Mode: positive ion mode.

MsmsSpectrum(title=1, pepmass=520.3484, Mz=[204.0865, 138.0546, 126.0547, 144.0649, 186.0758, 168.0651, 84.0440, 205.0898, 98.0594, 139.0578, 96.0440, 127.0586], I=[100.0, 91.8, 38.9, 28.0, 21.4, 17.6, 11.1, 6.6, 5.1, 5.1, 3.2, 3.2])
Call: Fragments with one fitting formula: 168.0651 C8H10NO3+, 144.0649 C6H10NO3+, 138.0546 C7H8NO2+, 126.0547 C6H8NO2+, 98.0594 C5H8NO+, 84.0440 C4H6NO+. Retention time: 678 s.

MsmsSpectrum(title=2, pepmass=901.3668, Mz=[901.3661, 367.1370, 453.1730, 281.1004, 539.2111, 471.1848, 625.2471, 557.2214, 385.1482, 643.2593, 711.2845, 299.1085, 540.2158, 368.1385, 729.2928, 797.3246, 195.0626, 815.3298], I=[100.0, 14.3, 12.5, 11.4, 8.3, 6.8, 6.0, 4.4, 4.4, 4.1, 3.7, 2.8, 2.8, 2.5, 2.5, 2.5, 2.1, 2.0], ann=["C40H62NaO21+ precursor", "", "C20H30NaO10+", "", "C26H35O12+", "C22H31O11+", "", "", "C18H25O9+", "C30H43O15+", "", "", "", "", "", "", "C8H12NaO4+", ""])
Call: [M+Na]+ of C40H62O21, probably CC(O)CC(=O)OC(C)CC(=O)OC(C)CC(=O)OC(C)CC(=O)OC(C)CC(=O)OC(C)CC(=O)OC(C)CC(=O)OC(C)CC(=O)OC(C)CC(=O)OC(C)CC(=O)O. Class: Carboxylic acids and derivatives. (p = 0.75). Retention time: 660 s.
Candidates for C40H62O21 [M+Na]+, with the chance of each: CC(O)CC(=O)OC(C)CC(=O)OC(C)CC(=O)OC(C)CC(=O)OC(C)CC(=O)OC(C)CC(=O)OC(C)CC(=O)OC(C)CC(=O)OC(C)CC(=O)OC(C)CC(=O)O (75%) | not listed (25%)

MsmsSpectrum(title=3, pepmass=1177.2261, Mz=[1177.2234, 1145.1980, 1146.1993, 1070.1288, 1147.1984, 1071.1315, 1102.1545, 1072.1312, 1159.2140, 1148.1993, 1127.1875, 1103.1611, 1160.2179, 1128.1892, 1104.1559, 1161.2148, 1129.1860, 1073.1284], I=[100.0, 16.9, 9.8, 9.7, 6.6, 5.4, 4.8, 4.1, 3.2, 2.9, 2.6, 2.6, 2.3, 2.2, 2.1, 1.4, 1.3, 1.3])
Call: Precursor loses H2O to 1159.2140, CH4O to 1145.1980. Retention time: 624 s.

MsmsSpectrum(title=4, pepmass=376.2591, Mz=[376.2590, 292.2027, 302.1866, 209.1289, 275.1751, 293.1864, 218.1290, 208.1449, 126.0553, 125.0701, 303.1896, 210.1321, 219.1143, 191.1186, 276.1776, 357.2782, 210.1107], I=[100.0, 18.8, 17.1, 16.2, 9.6, 8.3, 7.2, 5.4, 2.8, 2.6, 2.6, 2.5, 2.4, 2.2, 1.6, 1.6, 1.2], ann=["C21H34N3O3+ precursor", "C18H28O3+•", "C17H24N3O2+", "C11H17N2O2+", "C16H23N2O2+ (*c1cc(NC(=O)C(C)(C)C)cc(NC(=O)C(C)(C)C)c1)", "C16H25N2O3+", "C12H16N3O+", "C11H18N3O+", "C6H8NO2+", "C6H9N2O+", "", "", "", "C11H15N2O+", "", "", ""])
Call: [M+H]+ of C21H33N3O3, probably CC(C)(C)C(=O)Nc1cc(NC(=O)C(C)(C)C)cc(NC(=O)C(C)(C)C)c1. Class: Benzene and substituted derivatives. (p = 0.71). Retention time: 567 s.
Candidates for C21H33N3O3 [M+H]+, with the chance of each: CC(C)(C)C(=O)Nc1cc(NC(=O)C(C)(C)C)cc(NC(=O)C(C)(C)C)c1 (71%) | not listed (29%)

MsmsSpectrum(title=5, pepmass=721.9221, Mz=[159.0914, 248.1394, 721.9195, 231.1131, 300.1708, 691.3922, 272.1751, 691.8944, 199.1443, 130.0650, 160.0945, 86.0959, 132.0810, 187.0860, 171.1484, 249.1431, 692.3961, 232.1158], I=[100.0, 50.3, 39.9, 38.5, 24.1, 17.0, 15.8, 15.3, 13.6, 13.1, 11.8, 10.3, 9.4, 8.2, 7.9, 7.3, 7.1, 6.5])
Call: Fragments with one fitting formula: 159.0914 C10H11N2+, 132.0810 C9H10N+, 130.0650 C9H8N+, 86.0959 C5H12N+. Commonly read as 159.0914 (tryptophan immonium), though other structures fit. Retention time: 679 s.

MsmsSpectrum(title=6, pepmass=1073.4396, Mz=[1073.4385, 539.2107, 625.2458, 367.1359, 453.1727, 557.2206, 711.2851, 643.2559, 797.3195, 471.1824, 281.0983, 883.3557, 729.2931, 969.3907], I=[100.0, 4.1, 3.6, 2.8, 2.6, 2.2, 2.1, 1.9, 1.7, 1.7, 1.7, 1.6, 1.5, 1.4], ann=["C48H74NaO25+ precursor", "", "C28H42NaO14+", "C16H24NaO8+", "C20H30NaO10+", "", "C34H47O16+", "C28H44NaO15+", "", "C20H32NaO11+", "C12H18NaO6+", "", "", "C44H66NaO22+"])
Call: Ion C48H74NaO25+, likely [M+Na]+ of C48H74O25; structure open. (p = 0.85). Retention time: 717 s.
Candidates for C48H74O25 [M+Na]+, with the chance of each: CC(O)CC(=O)OC(C)CC(=O)OC(C)CC(=O)OC(C)CC(=O)OC(C)CC(=O)OC(C)CC(=O)OC(C)CC(=O)OC(C)CC(=O)OC(C)CC(=O)OC(C)CC(=O)OC(C)CC(=O)OC(C)CC(=O)O (in silico) (15%) | not listed (85%)

MsmsSpectrum(title=7, pepmass=590.1718, Mz=[273.0692, 153.9954, 301.0641, 172.0063, 274.0723, 290.1136, 255.0588, 244.1085, 590.1701, 275.0693, 302.0671, 227.0810], I=[100.0, 37.2, 24.8, 21.1, 16.0, 14.8, 11.8, 11.6, 10.4, 4.3, 4.1, 3.2], ann=["", "C6H4NO2S+", "", "C6H6NO3S+", "", "C14H16N3O4+", "C14H11N2OS+", "C13H14N3O2+", "C29H28N5O7S+ precursor", "", "", ""])
Call: Best ion formula, uncertain: C29H28N5O7S+. (p = 0.61). Retention time: 533 s.

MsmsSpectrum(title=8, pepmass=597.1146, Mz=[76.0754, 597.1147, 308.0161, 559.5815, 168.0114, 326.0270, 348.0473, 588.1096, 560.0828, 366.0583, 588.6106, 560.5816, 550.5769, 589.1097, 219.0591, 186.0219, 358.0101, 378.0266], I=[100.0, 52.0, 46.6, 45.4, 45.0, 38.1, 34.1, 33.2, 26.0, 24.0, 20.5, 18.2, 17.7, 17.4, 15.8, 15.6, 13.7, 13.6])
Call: Fragments with one fitting formula: 76.0754 C3H10NO+. Retention time: 554 s.

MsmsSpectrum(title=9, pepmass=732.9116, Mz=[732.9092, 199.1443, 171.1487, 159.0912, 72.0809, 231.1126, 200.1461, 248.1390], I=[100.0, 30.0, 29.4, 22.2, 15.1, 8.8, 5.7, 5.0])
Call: Fragments with one fitting formula: 171.1487 C9H19N2O+, 159.0912 C10H11N2+, 72.0809 C4H10N+. Commonly read as 159.0912 (tryptophan immonium), though other structures fit. Retention time: 681 s.

MsmsSpectrum(title=10, pepmass=309.1308, Mz=[309.1304, 81.0696, 275.2004, 99.0801, 307.1885, 223.0941, 293.2118, 93.0693, 109.1012, 209.0780, 107.0846, 125.0958, 95.0856, 83.0851, 105.0704, 91.0538, 121.1012, 97.1004], I=[100.0, 14.1, 11.8, 9.5, 9.1, 8.9, 7.7, 5.2, 4.9, 4.7, 3.9, 3.2, 3.2, 3.1, 3.1, 3.1, 3.0, 2.9], ann=["C14H22NaO6+ precursor", "C6H9+", "", "C6H11O+", "", "C10H16NaO4+", "", "C7H9+", "C8H13+", "C9H14NaO4+", "C8H11+", "C8H13O+", "C7H11+", "C6H11+", "C8H9+", "C7H7+", "C9H13+", "C7H13+"])
Call: Best ion formula, uncertain: C14H22NaO6+. A better scan would help confirm this. (p = 0.70). Retention time: 526 s.

MsmsSpectrum(title=11, pepmass=338.2302, Mz=[338.2299, 142.0476, 320.2216], I=[100.0, 4.8, 3.5], ann=["C17H33NNaO4+ precursor", "C4H9NNaO3+", ""])
Call: Best ion formula, uncertain: C17H33NNaO4+. (p = 0.73). Retention time: 657 s.
Candidates for C17H33NO4 [M+Na]+, with the chance of each: 2-(dodecylamino)pentanedioic acid, CCCCCCCCCCCCNC(CCC(=O)O)C(=O)O (9%) | 3-hydroxy-2-(tetradecanoylamino)propanoic acid, CCCCCCCCCCCCCC(=O)NC(CO)C(=O)O (3%) | not listed (88%)

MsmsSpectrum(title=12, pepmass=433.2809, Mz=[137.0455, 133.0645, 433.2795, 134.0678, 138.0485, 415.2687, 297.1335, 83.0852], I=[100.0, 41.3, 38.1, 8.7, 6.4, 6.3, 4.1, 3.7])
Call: Candidate ion formulas, none certain: C23H37N4O4+ (score 0.83, explains 82%). Top candidate: [M+H]+ of C23H36N4O4. Assuming C23H37N4O4+: fragment formulas: 415.2687 C23H35N4O3+, 137.0455 C5H5N4O+, 133.0645 C9H9O+. Retention time: 597 s.

MsmsSpectrum(title=13, pepmass=637.3795, Mz=[637.3776, 313.2736, 85.0281, 127.0390, 97.0281, 145.0491, 109.0283, 457.3137, 95.0856, 314.2763, 239.2367, 99.0438, 85.1014, 69.0329, 439.3049, 81.0332, 201.0758, 91.0387], I=[100.0, 70.6, 52.6, 41.3, 31.4, 23.5, 16.4, 15.0, 14.0, 12.8, 11.4, 10.1, 9.6, 8.1, 8.0, 7.8, 7.0, 6.2], ann=["C31H57O13+ precursor", "C19H37O3+", "C4H5O2+", "C6H7O3+", "C5H5O2+", "C6H9O4+", "C6H5O2+", "C25H45O7+", "C7H11+", "", "C16H31O+", "C5H7O2+", "C6H13+", "C4H5O+", "C25H43O6+", "C5H5O+", "C9H13O5+", "C3H7O3+"])
Call: Best ion formula, uncertain: C31H57O13+. Retention time: 676 s.

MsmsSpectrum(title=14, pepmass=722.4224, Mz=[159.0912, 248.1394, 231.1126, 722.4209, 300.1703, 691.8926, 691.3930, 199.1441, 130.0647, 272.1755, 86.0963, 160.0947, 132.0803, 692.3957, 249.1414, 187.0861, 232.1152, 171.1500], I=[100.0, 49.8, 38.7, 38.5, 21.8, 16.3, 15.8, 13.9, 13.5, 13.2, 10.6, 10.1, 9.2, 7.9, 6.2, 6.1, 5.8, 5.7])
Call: Fragments with one fitting formula: 159.0912 C10H11N2+, 132.0803 C9H10N+, 130.0647 C9H8N+, 86.0963 C5H12N+. Commonly read as 159.0912 (tryptophan immonium), though other structures fit. Retention time: 680 s.

MsmsSpectrum(title=15, pepmass=261.1384, Mz=[261.1383, 183.0914, 156.0803, 129.0693, 184.0944, 128.0614, 130.0671, 155.0721, 117.0569, 154.0648, 157.0833, 168.0679, 181.0758, 115.0539, 182.0830], I=[100.0, 72.9, 24.3, 18.1, 12.0, 5.5, 4.7, 3.6, 3.5, 3.3, 3.0, 2.9, 2.8, 2.5, 2.5], ann=["C18H17N2+ precursor", "C12H11N2+", "C11H10N+", "C10H9+", "", "", "", "", "", "C11H8N+", "", "", "", "", ""])
Call: Tentatively 2,5-dibenzylpyrazine, c1ccc(Cc2cnc(Cc3ccccc3)cn2)cc1 or a related isomer (C18H16N2, [M+H]+). (p = 0.58). Retention time: 619 s.
Candidates for C18H16N2 [M+H]+, with the chance of each: 2,5-dibenzylpyrazine, c1ccc(Cc2cnc(Cc3ccccc3)cn2)cc1 (37%) | 4,6-dibenzylpyrimidine, c1ccc(Cc2cc(Cc3ccccc3)ncn2)cc1 (4%) | not listed (59%)

MsmsSpectrum(title=16, pepmass=227.1545, Mz=[227.1541, 107.0603, 184.0994, 183.0923, 185.1059, 156.0803, 211.1227, 107.0846, 186.1118, 136.0997, 135.0794, 108.0628, 95.0857], I=[100.0, 28.5, 25.9, 11.5, 10.2, 4.3, 3.8, 3.4, 3.0, 2.8, 2.8, 2.6, 2.4], ann=["C15H19N2+ precursor", "C6H7N2+", "C12H12N2+•", "C12H11N2+", "", "C11H10N+", "C14H15N2+", "C8H11+", "", "", "", "", "C7H11+"])
Call: [M+H]+ of C15H18N2, probably N-Isopropyl-N-phenyl-p-phenylenediamine, CC(C)Nc1ccc(Nc2ccccc2)cc1. Class: Organonitrogen compounds. (p = 0.88). Retention time: 607 s.
Candidates for C15H18N2 [M+H]+, with the chance of each: N-Isopropyl-N-phenyl-p-phenylenediamine, CC(C)Nc1ccc(Nc2ccccc2)cc1 (88%) | not listed (12%)

MsmsSpectrum(title=17, pepmass=641.3737, Mz=[317.2686, 299.2579, 318.2720, 95.0851, 300.2608, 225.2208, 101.0601, 109.1010, 97.1011, 111.1159, 137.1327, 85.0282, 207.2112, 163.0591, 123.1162, 125.1327, 145.0496, 243.2320], I=[100.0, 64.5, 18.0, 13.2, 12.9, 11.8, 10.1, 9.8, 9.7, 9.2, 9.1, 8.4, 8.1, 7.3, 7.2, 6.4, 6.4, 6.1], ann=["C18H37O4+", "C18H35O3+", "", "C7H11+", "", "C15H29O+", "C5H9O2+", "C8H13+", "C7H13+", "C8H15+", "C10H17+", "C4H5O2+", "C15H27+", "C6H11O5+", "C9H15+", "C9H17+", "C6H9O4+", "C15H31O2+"])
Call: Best ion formula, uncertain: C30H57O14+. Retention time: 651 s.

MsmsSpectrum(title=18, pepmass=453.1888, Mz=[453.1877, 237.1461, 238.1490, 203.1784, 221.1886, 107.0846], I=[100.0, 74.3, 16.0, 4.3, 2.9, 2.6], ann=["C24H30NaO7+ precursor", "C12H22NaO3+", "", "C15H23+", "", ""])
Call: Ion C24H30NaO7+, likely [M+Na]+ of C24H30O7; structure open. This ion alone may not settle the call. (p = 0.77). Retention time: 576 s.

MsmsSpectrum(title=19, pepmass=829.3456, Mz=[829.3448, 281.0991, 367.1371, 381.1526, 467.1896, 295.1152, 553.2258, 385.1476, 453.1737, 471.1840, 195.0619, 299.1105, 639.2598, 399.1614, 213.0746, 485.1989, 743.3106], I=[100.0, 13.3, 12.8, 9.8, 9.8, 8.3, 7.3, 6.6, 6.4, 5.4, 4.8, 4.4, 3.9, 3.2, 3.2, 2.8, 2.8], ann=["C37H58NaO19+ precursor", "C12H18NaO6+", "C18H23O8+", "", "", "C13H20NaO6+", "", "", "", "", "C8H12NaO4+", "C12H20NaO7+", "C29H44NaO14+", "C17H28NaO9+", "C10H13O5+", "C21H34NaO11+", ""])
Call: Best ion formula, uncertain: C37H58NaO19+. (p = 0.59). Retention time: 652 s.

MsmsSpectrum(title=20, pepmass=815.3311, Mz=[815.3297, 367.1360, 281.0997, 453.1739, 539.2118, 385.1473, 471.1843, 195.0629, 299.1103, 147.0761, 625.2461, 557.2205, 444.3064, 643.2565, 466.2874, 368.1400, 282.1039, 454.1761], I=[100.0, 23.9, 22.0, 17.2, 11.0, 8.7, 8.2, 7.6, 7.1, 6.1, 5.8, 5.6, 4.0, 3.7, 3.7, 3.6, 3.4, 3.3], ann=["C36H56NaO19+ precursor", "C16H24NaO8+", "C12H18NaO6+", "", "C26H35O12+", "C16H26NaO9+", "", "C8H12NaO4+", "C12H20NaO7+", "", "", "", "", "", "", "", "", ""])
Call: [M+Na]+ of C36H56O19, probably CC(O)CC(=O)OC(C)CC(=O)OC(C)CC(=O)OC(C)CC(=O)OC(C)CC(=O)OC(C)CC(=O)OC(C)CC(=O)OC(C)CC(=O)OC(C)CC(=O)O. Class: Carboxylic acids and derivatives. (p = 0.77). Retention time: 625 s.
Candidates for C36H56O19 [M+Na]+, with the chance of each: CC(O)CC(=O)OC(C)CC(=O)OC(C)CC(=O)OC(C)CC(=O)OC(C)CC(=O)OC(C)CC(=O)OC(C)CC(=O)OC(C)CC(=O)OC(C)CC(=O)O (77%) | not listed (23%)

MsmsSpectrum(title=21, pepmass=643.2582, Mz=[643.2572, 281.0998, 367.1371, 195.0634, 299.1115, 385.1487, 213.0737, 335.2188, 453.1736, 282.1031, 368.1404, 471.1843, 557.2195, 539.2095, 386.1502, 454.1758], I=[100.0, 49.2, 32.4, 22.2, 17.6, 14.6, 8.7, 8.1, 7.9, 6.8, 6.0, 5.7, 3.6, 3.3, 2.8, 2.7], ann=["C28H44NaO15+ precursor", "C12H18NaO6+", "C18H23O8+", "C8H12NaO4+", "C14H19O7+", "C18H25O9+", "C8H14NaO5+", "C18H32NaO4+", "", "", "", "", "C24H38NaO13+", "", "", ""])
Call: [M+Na]+ of C28H44O15, probably CC(O)CC(=O)OC(C)CC(=O)OC(C)CC(=O)OC(C)CC(=O)OC(C)CC(=O)OC(C)CC(=O)OC(C)CC(=O)O. (p = 0.80). Retention time: 546 s.
Candidates for C28H44O15 [M+Na]+, with the chance of each: CC(O)CC(=O)OC(C)CC(=O)OC(C)CC(=O)OC(C)CC(=O)OC(C)CC(=O)OC(C)CC(=O)OC(C)CC(=O)O (80%) | not listed (20%)

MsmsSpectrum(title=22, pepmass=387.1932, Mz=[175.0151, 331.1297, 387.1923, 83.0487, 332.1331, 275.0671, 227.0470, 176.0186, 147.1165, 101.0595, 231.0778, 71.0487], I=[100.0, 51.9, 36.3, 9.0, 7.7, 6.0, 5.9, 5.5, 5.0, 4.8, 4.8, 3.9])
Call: Best ion formula, uncertain: C21H27N2O5+. Retention time: 597 s.

MsmsSpectrum(title=23, pepmass=623.3643, Mz=[623.3616, 299.2578, 85.0280, 127.0388, 97.0282, 145.0490, 443.2999, 300.2615, 109.0278, 95.0850, 69.0331, 81.0337, 219.0865, 461.3105, 99.0434, 425.2901, 183.0648, 201.0760], I=[100.0, 76.4, 49.0, 34.1, 26.8, 20.3, 17.1, 15.7, 13.4, 10.2, 8.8, 8.6, 8.3, 8.1, 7.8, 7.5, 6.4, 6.3], ann=["C30H55O13+ precursor", "C18H35O3+", "C4H5O2+", "C6H7O3+", "C5H5O2+", "C6H9O4+", "C24H43O7+", "", "C6H5O2+", "C7H11+", "C4H5O+", "C5H5O+", "C9H15O6+", "C24H45O8+", "C5H7O2+", "C24H41O6+", "C9H11O4+", "C9H13O5+"])
Call: Best ion formula, uncertain: C30H55O13+. Retention time: 635 s.

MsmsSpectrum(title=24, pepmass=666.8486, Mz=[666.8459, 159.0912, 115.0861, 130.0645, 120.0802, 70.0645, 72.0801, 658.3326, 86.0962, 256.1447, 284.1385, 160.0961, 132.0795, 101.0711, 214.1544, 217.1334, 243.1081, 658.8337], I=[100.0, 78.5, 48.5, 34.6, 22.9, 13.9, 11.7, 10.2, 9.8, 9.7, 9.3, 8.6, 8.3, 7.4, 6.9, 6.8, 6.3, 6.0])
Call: Fragments with one fitting formula: 159.0912 C10H11N2+, 130.0645 C9H8N+, 120.0802 C8H10N+, 115.0861 C5H11N2O+, 101.0711 C4H9N2O+, 86.0962 C5H12N+, 72.0801 C4H10N+, 70.0645 C4H8N+. Commonly read as 159.0912 (tryptophan immonium), 130.0645 (indole methylene), 120.0802 (phenylalanine immonium), though other structures fit. Retention time: 672 s.

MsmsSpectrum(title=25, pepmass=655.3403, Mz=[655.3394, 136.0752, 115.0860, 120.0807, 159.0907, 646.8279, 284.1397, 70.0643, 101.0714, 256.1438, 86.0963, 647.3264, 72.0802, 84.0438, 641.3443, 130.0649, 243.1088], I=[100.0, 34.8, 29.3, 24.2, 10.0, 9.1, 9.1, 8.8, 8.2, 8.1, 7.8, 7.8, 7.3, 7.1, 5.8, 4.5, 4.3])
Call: Fragments with one fitting formula: 136.0752 C8H10NO+, 130.0649 C9H8N+, 120.0807 C8H10N+, 115.0860 C5H11N2O+, 86.0963 C5H12N+, 84.0438 C4H6NO+, 72.0802 C4H10N+. Commonly read as 136.0752 (tyrosine immonium), 120.0807 (phenylalanine immonium), 86.0963 (leucine or isoleucine immonium), though other structures fit. Retention time: 650 s.

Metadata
Mass spectrometer: impact II
Run type: blank
Method: positive mode, impact II
Project: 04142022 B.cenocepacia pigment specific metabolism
